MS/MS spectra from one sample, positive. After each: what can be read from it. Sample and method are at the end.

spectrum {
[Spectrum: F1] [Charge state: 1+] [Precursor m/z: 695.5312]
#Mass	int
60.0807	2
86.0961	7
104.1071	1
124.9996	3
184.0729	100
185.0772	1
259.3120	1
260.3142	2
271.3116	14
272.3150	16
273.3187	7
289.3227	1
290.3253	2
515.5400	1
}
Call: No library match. Ranked ion formulas (unconfirmed): C36H76N2O8P+ (score 0.20, explains 55%). By mass alone: 86.0961 C5H12N+. RT = 11.0 min

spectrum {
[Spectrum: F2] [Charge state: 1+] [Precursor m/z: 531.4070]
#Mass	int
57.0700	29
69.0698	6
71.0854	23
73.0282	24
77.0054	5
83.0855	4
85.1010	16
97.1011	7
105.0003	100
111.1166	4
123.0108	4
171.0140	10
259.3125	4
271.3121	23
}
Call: Likely CCCCCCCCCCCCOC(=O)CCSCCC(=O)OCCCCCCC(O)CCCCC or a close isomer (C30H58O5S, [M+H]+). Class: Carboxylic acids and derivatives. RT = 11.1 min.
Candidates for C30H58O5S [M+H]+, with the chance of each: Didodecyl 3,3'-sulphinylbispropionate, CCCCCCCCCCCCOC(=O)CC[S+]([O-])CCC(=O)OCCCCCCCCCCCC, p=30%; CCCCCCCCCCCCOC(=O)CCSCCC(=O)OCCCCCCC(O)CCCCC, p=5%; CCCCCCCCCCCCOC(=O)CCSCC(O)C(=O)OCCCCCCCCCCCC, p=4%; CC(C)CCCCCCCCCOC(=O)CC[S+]([O-])CCC(=O)OCCCCCCCCCC(C)C (in silico), p=3%; CCCCCCCCCCCCOC(=O)CCSCCC(=O)OCCCCCCCCCCCCO (in silico), p=3%; something else, p=55%
Annotated peaks: 57.0700: C4H9+; 69.0698: C5H9+; 71.0854: C5H11+; 73.0282: C3H5O2+; 77.0054: C2H5OS+; 85.1010: C6H13+; 97.1011: C7H13+; 105.0003: C3H5O2S+; 111.1166: C8H15+; 123.0108: C3H7O3S+

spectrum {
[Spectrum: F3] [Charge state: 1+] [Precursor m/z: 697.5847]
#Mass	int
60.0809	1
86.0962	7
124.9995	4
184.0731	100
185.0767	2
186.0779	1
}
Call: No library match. Ranked ion formulas (unconfirmed): C37H82N2O7P+ (score 0.08, explains 100%). By mass alone: 86.0962 C5H12N+. RT = 11.0 min

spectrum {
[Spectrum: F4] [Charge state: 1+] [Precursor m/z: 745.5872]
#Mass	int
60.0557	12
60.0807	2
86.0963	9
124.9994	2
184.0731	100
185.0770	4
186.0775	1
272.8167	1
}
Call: Likely formula C41H81N2O7P ([M+H]+, ion C41H82N2O7P+). RT = 11.1 min.
Annotated peaks: 86.0963: C5H12N+; 184.0731: C5H15NO4P+

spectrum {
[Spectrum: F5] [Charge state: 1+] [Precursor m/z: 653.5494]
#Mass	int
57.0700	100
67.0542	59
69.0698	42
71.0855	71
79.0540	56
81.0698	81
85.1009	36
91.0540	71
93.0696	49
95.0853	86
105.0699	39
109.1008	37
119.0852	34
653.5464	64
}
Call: Likely formula C43H74O5 ([M+H-H2O]+, ion C43H73O4+). RT = 11.2 min.
Annotated peaks: 57.0700: C4H9+; 67.0542: C5H7+; 69.0698: C5H9+; 71.0855: C5H11+; 79.0540: C6H7+; 81.0698: C6H9+; 85.1009: C6H13+; 91.0540: C7H7+; 93.0696: C7H9+; 95.0853: C7H11+; 105.0699: C8H9+; 109.1008: C8H13+; 119.0852: C9H11+; 653.5464: C43H73O4+ precursor

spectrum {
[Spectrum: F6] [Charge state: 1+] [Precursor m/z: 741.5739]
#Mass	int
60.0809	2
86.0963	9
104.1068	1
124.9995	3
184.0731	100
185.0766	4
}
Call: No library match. Ranked ion formulas (unconfirmed): C38H82N2O9P+ (score 0.15, explains 100%). By mass alone: 86.0963 C5H12N+. RT = 11.1 min

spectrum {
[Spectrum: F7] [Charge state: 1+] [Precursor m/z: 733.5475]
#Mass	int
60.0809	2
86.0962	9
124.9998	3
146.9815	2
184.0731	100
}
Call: Ion formula probably C39H78N2O8P+. RT = 11.0 min.
Annotated peaks: 86.0962: C5H12N+; 184.0731: C5H15NO4P+

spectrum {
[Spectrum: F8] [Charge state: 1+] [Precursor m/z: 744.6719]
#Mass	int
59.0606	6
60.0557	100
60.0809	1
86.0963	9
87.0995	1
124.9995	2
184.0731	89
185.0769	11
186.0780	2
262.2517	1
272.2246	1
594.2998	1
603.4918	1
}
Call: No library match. No confident formula. By mass alone: 86.0963 C5H12N+, 59.0606 C2H7N2+. RT = 11.1 min

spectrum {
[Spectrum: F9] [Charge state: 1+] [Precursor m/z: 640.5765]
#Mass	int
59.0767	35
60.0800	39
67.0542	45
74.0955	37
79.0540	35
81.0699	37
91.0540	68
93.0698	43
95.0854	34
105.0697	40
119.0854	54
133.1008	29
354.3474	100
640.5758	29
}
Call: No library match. No confident formula. By mass alone: 133.1008 C10H13+, 119.0854 C9H11+, 105.0697 C8H9+, 95.0854 C7H11+, 93.0698 C7H9+, 91.0540 C7H7+, 81.0699 C6H9+, 79.0540 C6H7+, 67.0542 C5H7+, 60.0800 C3H10N+. RT = 10.9 min

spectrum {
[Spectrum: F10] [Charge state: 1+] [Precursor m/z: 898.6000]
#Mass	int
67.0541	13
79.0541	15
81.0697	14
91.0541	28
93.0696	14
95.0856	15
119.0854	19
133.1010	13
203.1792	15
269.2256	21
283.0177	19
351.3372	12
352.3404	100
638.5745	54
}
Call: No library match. No confident formula. By mass alone: 133.1010 C10H13+, 119.0854 C9H11+, 95.0856 C7H11+, 93.0696 C7H9+, 91.0541 C7H7+, 81.0697 C6H9+, 79.0541 C6H7+, 67.0541 C5H7+. RT = 10.9 min

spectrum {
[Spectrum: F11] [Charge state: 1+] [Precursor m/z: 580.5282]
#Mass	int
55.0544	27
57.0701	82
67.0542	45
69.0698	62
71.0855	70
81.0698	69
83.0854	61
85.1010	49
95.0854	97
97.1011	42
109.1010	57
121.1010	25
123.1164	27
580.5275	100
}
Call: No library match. Ranked ion formulas (unconfirmed): C36H70NO4+ (score 0.86, explains 100%). If C36H70NO4+: fragment formulas: 123.1164 C9H15+, 121.1010 C9H13+, 109.1010 C8H13+, 97.1011 C7H13+, 95.0854 C7H11+, 85.1010 C6H13+, 83.0854 C6H11+, 81.0698 C6H9+, 71.0855 C5H11+, 69.0698 C5H9+, 67.0542 C5H7+, 57.0701 C4H9+, 55.0544 C4H7+. RT = 10.8 min

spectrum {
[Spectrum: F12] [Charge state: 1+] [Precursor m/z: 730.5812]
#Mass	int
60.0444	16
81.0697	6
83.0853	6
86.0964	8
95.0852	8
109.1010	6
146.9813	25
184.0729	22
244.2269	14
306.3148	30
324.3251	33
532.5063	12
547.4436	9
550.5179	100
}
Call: Probably HexCer 35:1;O3, C41H79NO9, as [M+H]+. RT = 10.9 min.
Annotated peaks: 60.0444: C2H6NO+; 81.0697: C6H9+; 83.0853: C6H11+; 86.0964: C5H12N+; 95.0852: C7H11+; 109.1010: C8H13+; 184.0729: C9H12O4+•; 244.2269: C14H30NO2+; 306.3148: C21H40N+; 324.3251: C21H42NO+; 532.5063: C35H66NO2+ loss of C6H14O7; 550.5179: C35H68NO3+ loss of C6H12O6

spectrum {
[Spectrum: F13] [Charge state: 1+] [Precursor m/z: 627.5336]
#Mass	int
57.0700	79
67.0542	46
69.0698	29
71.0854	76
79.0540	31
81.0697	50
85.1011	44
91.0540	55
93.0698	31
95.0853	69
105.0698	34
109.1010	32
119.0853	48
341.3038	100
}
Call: Ion formula probably C41H71O4+. RT = 10.9 min.
Annotated peaks: 57.0700: C4H9+; 67.0542: C5H7+; 69.0698: C5H9+; 71.0854: C5H11+; 79.0540: C6H7+; 81.0697: C6H9+; 85.1011: C6H13+; 91.0540: C7H7+; 93.0698: C7H9+; 95.0853: C7H11+; 105.0698: C8H9+; 109.1010: C8H13+; 119.0853: C9H11+; 341.3038: C21H41O3+

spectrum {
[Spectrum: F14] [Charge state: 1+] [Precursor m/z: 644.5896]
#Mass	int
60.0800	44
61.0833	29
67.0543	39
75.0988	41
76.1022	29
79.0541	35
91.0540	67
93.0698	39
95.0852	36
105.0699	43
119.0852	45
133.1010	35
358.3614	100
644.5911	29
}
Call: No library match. No confident formula. By mass alone: 133.1010 C10H13+, 119.0852 C9H11+, 105.0699 C8H9+, 95.0852 C7H11+, 93.0698 C7H9+, 91.0540 C7H7+, 79.0541 C6H7+, 67.0543 C5H7+, 60.0800 C3H10N+. RT = 10.9 min

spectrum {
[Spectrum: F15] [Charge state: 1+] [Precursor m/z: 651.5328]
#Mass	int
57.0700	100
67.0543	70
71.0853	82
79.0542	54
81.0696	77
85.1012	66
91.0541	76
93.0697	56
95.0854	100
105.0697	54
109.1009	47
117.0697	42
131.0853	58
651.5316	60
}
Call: Ion formula probably C43H71O4+. RT = 10.9 min.
Annotated peaks: 57.0700: C4H9+; 67.0543: C5H7+; 71.0853: C5H11+; 79.0542: C6H7+; 81.0696: C6H9+; 85.1012: C6H13+; 91.0541: C7H7+; 93.0697: C7H9+; 95.0854: C7H11+; 105.0697: C8H9+; 109.1009: C8H13+; 117.0697: C9H9+; 131.0853: C10H11+; 651.5316: C43H71O4+ precursor

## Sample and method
Sample origin: Homo sapiens
Acquired on: Thermo Q Exactive Orbitrap
Preparation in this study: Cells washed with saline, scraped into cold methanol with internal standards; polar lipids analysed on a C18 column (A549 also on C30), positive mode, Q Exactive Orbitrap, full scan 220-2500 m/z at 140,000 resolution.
Time: 24 hours
Method: reversed phase C18, positive mode
Genotype: wild type
Strain: A549
Material: lung cancer cells
Title: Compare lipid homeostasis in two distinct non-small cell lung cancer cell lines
